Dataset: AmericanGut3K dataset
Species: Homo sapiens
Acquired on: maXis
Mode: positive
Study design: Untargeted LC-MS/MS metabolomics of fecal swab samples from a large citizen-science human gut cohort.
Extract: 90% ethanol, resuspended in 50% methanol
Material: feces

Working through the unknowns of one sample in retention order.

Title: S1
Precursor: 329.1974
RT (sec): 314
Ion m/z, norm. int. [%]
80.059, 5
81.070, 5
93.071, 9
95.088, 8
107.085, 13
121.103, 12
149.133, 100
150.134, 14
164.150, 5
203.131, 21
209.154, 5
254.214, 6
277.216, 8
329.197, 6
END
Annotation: Likely formula C17H28O6 ([M+H]+, ion C17H29O6+). This scan alone may not settle the call.
Assigned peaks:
  m/z 329.197 C17H29O6+ precursor
  m/z 209.154 C13H21O2+ (loss of C4H8O4)
  m/z 203.131 C10H19O4+ (loss of C7H10O2)
  m/z 149.133 C11H17+ (loss of C6H12O6)
  m/z 121.103 C9H13+
  m/z 107.085 C8H11+
  m/z 93.071 C7H9+
  m/z 81.070 C6H9+

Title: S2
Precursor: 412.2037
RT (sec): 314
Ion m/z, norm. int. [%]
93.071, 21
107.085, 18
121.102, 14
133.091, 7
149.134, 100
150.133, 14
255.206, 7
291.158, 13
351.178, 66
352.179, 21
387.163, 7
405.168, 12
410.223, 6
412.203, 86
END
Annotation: Likely formula C19H32O8 ([M+Na]+, ion C19H32NaO8+). Likely class: Carboxylic acids and derivatives. The selected precursor is its M+1 isotope peak.

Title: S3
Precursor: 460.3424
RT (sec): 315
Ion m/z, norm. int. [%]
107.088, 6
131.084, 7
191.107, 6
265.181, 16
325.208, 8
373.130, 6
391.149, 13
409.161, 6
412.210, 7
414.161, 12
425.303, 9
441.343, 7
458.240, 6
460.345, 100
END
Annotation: Best ion formula, uncertain: C28H46NO4+. Another ion of the same compound would help confirm this.

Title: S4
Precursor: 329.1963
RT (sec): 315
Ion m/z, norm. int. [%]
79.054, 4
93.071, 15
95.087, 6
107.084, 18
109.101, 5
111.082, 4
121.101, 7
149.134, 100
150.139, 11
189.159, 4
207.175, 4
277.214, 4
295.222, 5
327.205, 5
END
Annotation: Likely formula C17H28O6 ([M+H]+, ion C17H29O6+). Likely class: Carboxylic acids and derivatives.
Assigned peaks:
  m/z 207.175 C14H23O+ (loss of C3H6O5)
  m/z 149.134 C11H17+ (loss of C6H12O6)
  m/z 121.101 C9H13+
  m/z 111.082 C7H11O+
  m/z 109.101 C8H13+
  m/z 95.087 C7H11+
  m/z 93.071 C7H9+

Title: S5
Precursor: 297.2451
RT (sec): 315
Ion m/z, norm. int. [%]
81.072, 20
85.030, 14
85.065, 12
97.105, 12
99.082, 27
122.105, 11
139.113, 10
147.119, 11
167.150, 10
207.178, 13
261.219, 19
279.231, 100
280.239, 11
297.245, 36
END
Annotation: Best ion formula, uncertain: C18H33O3+.

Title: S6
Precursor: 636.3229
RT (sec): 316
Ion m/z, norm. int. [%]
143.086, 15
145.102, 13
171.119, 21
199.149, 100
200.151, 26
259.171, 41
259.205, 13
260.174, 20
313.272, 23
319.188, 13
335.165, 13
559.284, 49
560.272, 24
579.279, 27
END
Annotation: Low-mass fragments fit 145.102 C11H13+.

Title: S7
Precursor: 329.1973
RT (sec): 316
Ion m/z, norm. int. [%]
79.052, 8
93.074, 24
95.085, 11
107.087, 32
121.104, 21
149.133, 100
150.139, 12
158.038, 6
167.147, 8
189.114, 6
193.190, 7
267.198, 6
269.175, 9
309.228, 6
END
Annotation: Likely formula C17H28O6 ([M+H]+, ion C17H29O6+). This scan alone may not settle the call.
Assigned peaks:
  m/z 269.175 C15H25O4+ (loss of C2H4O2)
  m/z 267.198 C16H27O3+ (loss of CH2O3)
  m/z 189.114 C9H17O4+ (loss of C8H12O2)
  m/z 149.133 C11H17+ (loss of C6H12O6)
  m/z 107.087 C8H11+
  m/z 95.085 C7H11+

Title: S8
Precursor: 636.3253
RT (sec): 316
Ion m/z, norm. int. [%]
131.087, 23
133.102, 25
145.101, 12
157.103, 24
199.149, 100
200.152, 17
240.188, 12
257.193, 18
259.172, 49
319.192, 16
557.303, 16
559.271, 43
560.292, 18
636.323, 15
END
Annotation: Low-mass fragments fit 157.103 C12H13+, 131.087 C10H11+.

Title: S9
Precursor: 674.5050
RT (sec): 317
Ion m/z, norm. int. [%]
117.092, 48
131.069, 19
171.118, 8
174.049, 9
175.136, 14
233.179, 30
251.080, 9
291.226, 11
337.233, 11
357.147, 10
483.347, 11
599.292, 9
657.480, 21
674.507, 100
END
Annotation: The ion is C33H72NO12+. This scan alone may not settle the call.

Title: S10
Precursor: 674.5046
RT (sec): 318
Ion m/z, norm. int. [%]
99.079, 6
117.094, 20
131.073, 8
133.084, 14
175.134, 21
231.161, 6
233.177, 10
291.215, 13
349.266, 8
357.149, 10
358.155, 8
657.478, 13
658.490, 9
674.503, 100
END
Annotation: The ion is C33H72NO12+. This scan alone may not settle the call.

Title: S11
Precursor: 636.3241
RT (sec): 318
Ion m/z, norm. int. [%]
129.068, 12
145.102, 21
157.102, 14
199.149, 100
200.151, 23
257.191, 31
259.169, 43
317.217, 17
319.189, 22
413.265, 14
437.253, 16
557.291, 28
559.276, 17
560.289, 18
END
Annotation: Low-mass fragments fit 145.102 C11H13+.

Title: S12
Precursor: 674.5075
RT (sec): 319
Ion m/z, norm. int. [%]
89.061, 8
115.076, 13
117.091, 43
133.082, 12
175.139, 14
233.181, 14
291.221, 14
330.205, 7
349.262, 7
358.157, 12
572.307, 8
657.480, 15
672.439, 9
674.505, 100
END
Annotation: The ion is C33H72NO12+. This scan alone may not settle the call.

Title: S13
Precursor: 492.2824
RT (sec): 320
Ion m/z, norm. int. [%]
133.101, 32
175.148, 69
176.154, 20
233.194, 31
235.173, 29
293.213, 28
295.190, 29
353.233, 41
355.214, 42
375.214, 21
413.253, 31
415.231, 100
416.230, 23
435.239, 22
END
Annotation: The ion is C23H42NO10+.
Assigned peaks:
  m/z 416.230 C20H34NO8+ (loss of C3H8O2)
  m/z 413.253 C22H37O7+ (loss of CH5NO3)
  m/z 355.214 C19H31O6+ (loss of C4H11NO4)
  m/z 353.233 C20H33O5+ (loss of C3H9NO5)
  m/z 295.190 C17H27O4+ (loss of C6H15NO6)
  m/z 293.213 C18H29O3+ (loss of C5H13NO7)
  m/z 235.173 C15H23O2+
  m/z 175.148 C13H19+

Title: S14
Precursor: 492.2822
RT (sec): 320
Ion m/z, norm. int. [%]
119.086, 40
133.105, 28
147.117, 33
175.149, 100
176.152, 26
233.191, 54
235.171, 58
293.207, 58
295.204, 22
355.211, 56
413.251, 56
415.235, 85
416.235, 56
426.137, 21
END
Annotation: The ion is C23H42NO10+. This scan alone may not settle the call.
Assigned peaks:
  m/z 416.235 C20H34NO8+ (loss of C3H8O2)
  m/z 415.235 C21H35O8+ (loss of C2H7NO2)
  m/z 355.211 C19H31O6+ (loss of C4H11NO4)
  m/z 235.171 C15H23O2+
  m/z 233.191 C16H25O+
  m/z 175.149 C13H19+
  m/z 147.117 C11H15+
  m/z 119.086 C9H11+

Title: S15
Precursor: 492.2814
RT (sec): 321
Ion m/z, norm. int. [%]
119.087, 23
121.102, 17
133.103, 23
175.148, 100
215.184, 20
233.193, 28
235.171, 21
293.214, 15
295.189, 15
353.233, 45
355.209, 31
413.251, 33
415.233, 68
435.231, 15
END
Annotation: Likely formula C23H38O10 ([M+NH4]+, ion C23H42NO10+).
Assigned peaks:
  m/z 415.233 C21H35O8+ (loss of C2H7NO2)
  m/z 353.233 C20H33O5+ (loss of C3H9NO5)
  m/z 293.214 C18H29O3+ (loss of C5H13NO7)
  m/z 235.171 C15H23O2+
  m/z 233.193 C16H25O+
  m/z 175.148 C13H19+
  m/z 121.102 C9H13+
  m/z 119.087 C9H11+

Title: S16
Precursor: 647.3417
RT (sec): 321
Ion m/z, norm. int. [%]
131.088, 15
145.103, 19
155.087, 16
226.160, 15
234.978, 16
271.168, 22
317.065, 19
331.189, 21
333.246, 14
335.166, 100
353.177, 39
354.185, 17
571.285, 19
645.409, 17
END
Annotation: Best ion formula, uncertain: C35H51O11+. This scan alone may not settle the call.
Assigned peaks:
  m/z 353.177 C22H25O4+
  m/z 335.166 C22H23O3+
  m/z 333.246 C21H33O3+
  m/z 317.065 C16H13O7+
  m/z 155.087 C12H11+
  m/z 145.103 C11H13+

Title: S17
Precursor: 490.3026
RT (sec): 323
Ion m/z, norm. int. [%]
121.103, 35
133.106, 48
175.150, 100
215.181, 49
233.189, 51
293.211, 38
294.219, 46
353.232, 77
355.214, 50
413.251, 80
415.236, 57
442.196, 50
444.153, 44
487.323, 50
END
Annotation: Likely formula C24H40O9 ([M+NH4]+, ion C24H44NO9+).

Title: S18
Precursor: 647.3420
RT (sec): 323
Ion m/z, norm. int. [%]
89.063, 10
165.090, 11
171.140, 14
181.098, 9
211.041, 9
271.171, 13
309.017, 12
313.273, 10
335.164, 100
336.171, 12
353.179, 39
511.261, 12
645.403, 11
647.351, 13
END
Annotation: Best ion formula, uncertain: C35H51O11+. This scan alone may not settle the call.
Assigned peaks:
  m/z 647.351 C35H51O11+ precursor
  m/z 511.261 C26H39O10+ (loss of C9H12O)
  m/z 353.179 C22H25O4+
  m/z 335.164 C22H23O3+
  m/z 313.273 C19H37O3+
  m/z 271.171 C18H23O2+
  m/z 211.041 C13H7O3+
  m/z 171.140 C10H19O2+

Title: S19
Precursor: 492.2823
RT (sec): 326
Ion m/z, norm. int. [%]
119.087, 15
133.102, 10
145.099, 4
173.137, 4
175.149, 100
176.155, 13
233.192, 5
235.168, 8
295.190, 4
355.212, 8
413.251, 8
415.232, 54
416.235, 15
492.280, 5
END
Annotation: Likely formula C23H38O10 ([M+NH4]+, ion C23H42NO10+). Likely class: Carboxylic acids and derivatives.
Assigned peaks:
  m/z 492.280 C23H42NO10+ precursor
  m/z 415.232 C21H35O8+ (loss of C2H7NO2)
  m/z 355.212 C19H31O6+ (loss of C4H11NO4)
  m/z 295.190 C17H27O4+ (loss of C6H15NO6)
  m/z 233.192 C16H25O+
  m/z 175.149 C13H19+
  m/z 119.087 C9H11+
Candidates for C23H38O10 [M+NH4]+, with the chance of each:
  0.09 (4,6,7,9-tetraacetyloxy-5-propyldecan-2-yl) acetate, CCCC(C(CC(C)OC(C)=O)OC(C)=O)C(OC(C)=O)C(CC(C)OC(C)=O)OC(C)=O
  0.05 CCCC(CC(CC(CC(CC(C)OC(C)=O)OC(C)=O)OC(C)=O)OC(C)=O)OC(C)=O (in silico)
  0.86 none of these

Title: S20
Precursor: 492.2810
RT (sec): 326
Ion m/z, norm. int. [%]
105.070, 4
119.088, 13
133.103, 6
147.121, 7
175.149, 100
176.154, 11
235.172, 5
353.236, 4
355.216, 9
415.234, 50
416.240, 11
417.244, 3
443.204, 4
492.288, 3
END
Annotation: Likely formula C23H38O10 ([M+NH4]+, ion C23H42NO10+). Likely class: Carboxylic acids and derivatives.
Assigned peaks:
  m/z 492.288 C23H42NO10+ precursor
  m/z 415.234 C21H35O8+ (loss of C2H7NO2)
  m/z 355.216 C19H31O6+ (loss of C4H11NO4)
  m/z 353.236 C20H33O5+ (loss of C3H9NO5)
  m/z 235.172 C15H23O2+
  m/z 175.149 C13H19+
  m/z 119.088 C9H11+
  m/z 105.070 C8H9+
Candidates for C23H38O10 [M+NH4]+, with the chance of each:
  0.09 (4,6,7,9-tetraacetyloxy-5-propyldecan-2-yl) acetate, CCCC(C(CC(C)OC(C)=O)OC(C)=O)C(OC(C)=O)C(CC(C)OC(C)=O)OC(C)=O
  0.05 CCCC(CC(CC(CC(CC(C)OC(C)=O)OC(C)=O)OC(C)=O)OC(C)=O)OC(C)=O (in silico)
  0.86 none of these

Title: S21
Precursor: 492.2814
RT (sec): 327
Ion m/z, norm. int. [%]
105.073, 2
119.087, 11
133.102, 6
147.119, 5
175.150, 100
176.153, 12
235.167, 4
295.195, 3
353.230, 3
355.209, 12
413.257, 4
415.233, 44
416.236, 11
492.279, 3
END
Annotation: Likely formula C23H38O10 ([M+NH4]+, ion C23H42NO10+). Likely class: Carboxylic acids and derivatives.
Assigned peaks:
  m/z 492.279 C23H42NO10+ precursor
  m/z 415.233 C21H35O8+ (loss of C2H7NO2)
  m/z 413.257 C22H37O7+ (loss of CH5NO3)
  m/z 175.150 C13H19+
  m/z 147.119 C11H15+
  m/z 119.087 C9H11+
Candidates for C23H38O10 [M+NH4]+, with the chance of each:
  0.09 (4,6,7,9-tetraacetyloxy-5-propyldecan-2-yl) acetate, CCCC(C(CC(C)OC(C)=O)OC(C)=O)C(OC(C)=O)C(CC(C)OC(C)=O)OC(C)=O
  0.05 CCCC(CC(CC(CC(CC(C)OC(C)=O)OC(C)=O)OC(C)=O)OC(C)=O)OC(C)=O (in silico)
  0.86 none of these

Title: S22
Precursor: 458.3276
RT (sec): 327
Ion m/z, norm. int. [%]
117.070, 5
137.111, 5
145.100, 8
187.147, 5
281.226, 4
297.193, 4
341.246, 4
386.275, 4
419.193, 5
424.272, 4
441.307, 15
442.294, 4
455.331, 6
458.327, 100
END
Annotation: Best ion formula, uncertain: C28H44NO4+. This scan alone may not settle the call.

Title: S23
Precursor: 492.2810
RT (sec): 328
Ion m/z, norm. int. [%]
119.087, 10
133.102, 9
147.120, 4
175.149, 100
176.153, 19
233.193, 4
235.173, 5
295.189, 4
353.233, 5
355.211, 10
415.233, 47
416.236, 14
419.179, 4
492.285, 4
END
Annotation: Likely formula C23H38O10 ([M+NH4]+, ion C23H42NO10+). Likely class: Carboxylic acids and derivatives.
Assigned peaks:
  m/z 492.285 C23H42NO10+ precursor
  m/z 415.233 C21H35O8+ (loss of C2H7NO2)
  m/z 355.211 C19H31O6+ (loss of C4H11NO4)
  m/z 353.233 C20H33O5+ (loss of C3H9NO5)
  m/z 235.173 C15H23O2+
  m/z 233.193 C16H25O+
  m/z 175.149 C13H19+
  m/z 119.087 C9H11+
Candidates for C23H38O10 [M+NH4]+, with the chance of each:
  0.09 (4,6,7,9-tetraacetyloxy-5-propyldecan-2-yl) acetate, CCCC(C(CC(C)OC(C)=O)OC(C)=O)C(OC(C)=O)C(CC(C)OC(C)=O)OC(C)=O
  0.05 CCCC(CC(CC(CC(CC(C)OC(C)=O)OC(C)=O)OC(C)=O)OC(C)=O)OC(C)=O (in silico)
  0.86 none of these

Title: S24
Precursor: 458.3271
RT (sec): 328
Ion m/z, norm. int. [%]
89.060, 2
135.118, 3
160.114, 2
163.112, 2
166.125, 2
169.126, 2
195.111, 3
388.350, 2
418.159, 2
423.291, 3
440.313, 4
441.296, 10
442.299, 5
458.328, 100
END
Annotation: Best ion formula, uncertain: C28H44NO4+. This scan alone may not settle the call.

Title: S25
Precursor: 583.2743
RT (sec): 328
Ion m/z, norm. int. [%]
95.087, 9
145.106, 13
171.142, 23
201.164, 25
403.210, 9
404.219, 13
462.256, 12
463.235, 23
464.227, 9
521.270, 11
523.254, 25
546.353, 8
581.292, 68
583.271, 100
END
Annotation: Best ion formula, uncertain: C27H44NaO12+. This scan alone may not settle the call.

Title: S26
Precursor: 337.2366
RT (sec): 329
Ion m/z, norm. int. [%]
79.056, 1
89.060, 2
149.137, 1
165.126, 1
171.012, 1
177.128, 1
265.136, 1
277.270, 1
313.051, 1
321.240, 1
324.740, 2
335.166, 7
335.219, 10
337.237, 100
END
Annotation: Best ion formula, uncertain: C20H33O4+. This scan alone may not settle the call.

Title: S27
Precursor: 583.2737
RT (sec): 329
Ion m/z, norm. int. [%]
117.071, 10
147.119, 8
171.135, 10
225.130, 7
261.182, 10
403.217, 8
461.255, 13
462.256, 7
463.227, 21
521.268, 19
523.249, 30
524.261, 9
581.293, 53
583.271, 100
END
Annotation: Best ion formula, uncertain: C27H44NaO12+. This scan alone may not settle the call.

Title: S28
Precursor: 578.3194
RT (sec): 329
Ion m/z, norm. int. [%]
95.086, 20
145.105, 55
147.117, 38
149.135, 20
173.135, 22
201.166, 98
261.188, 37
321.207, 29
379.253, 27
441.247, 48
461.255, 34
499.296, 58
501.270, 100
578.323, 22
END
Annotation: Best ion formula, uncertain: C27H48NO12+. This scan alone may not settle the call.
Assigned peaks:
  m/z 578.323 C27H48NO12+ precursor
  m/z 501.270 C25H41O10+ (loss of C2H7NO2)
  m/z 499.296 C26H43O9+ (loss of CH5NO3)
  m/z 461.255 C26H37O7+ (loss of CH11NO5)
  m/z 379.253 C22H35O5+ (loss of C5H13NO7)
  m/z 321.207 C19H29O4+
  m/z 261.188 C17H25O2+
  m/z 201.166 C15H21+
  m/z 173.135 C13H17+
  m/z 149.135 C11H17+
  m/z 147.117 C11H15+
  m/z 95.086 C7H11+
Candidates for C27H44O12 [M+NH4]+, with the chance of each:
  0.06 CC(C)C1CCC(COC2OC(CO)C(O)C(O)C2O)=C2CCC(COC3OC(CO)C(O)C(O)C3O)=CC21
  0.06 CC1=CC2C(=C(COC3OC(CO)C(O)C(O)C3O)CCC2C(C)COC2OC(CO)C(O)C(O)C2O)CC1
  0.88 none of these

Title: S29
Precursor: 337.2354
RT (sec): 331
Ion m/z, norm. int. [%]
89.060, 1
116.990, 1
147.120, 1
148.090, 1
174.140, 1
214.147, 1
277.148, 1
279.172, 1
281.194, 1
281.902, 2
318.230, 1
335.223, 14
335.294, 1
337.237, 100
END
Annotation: Best ion formula, uncertain: C20H33O4+. This scan alone may not settle the call.
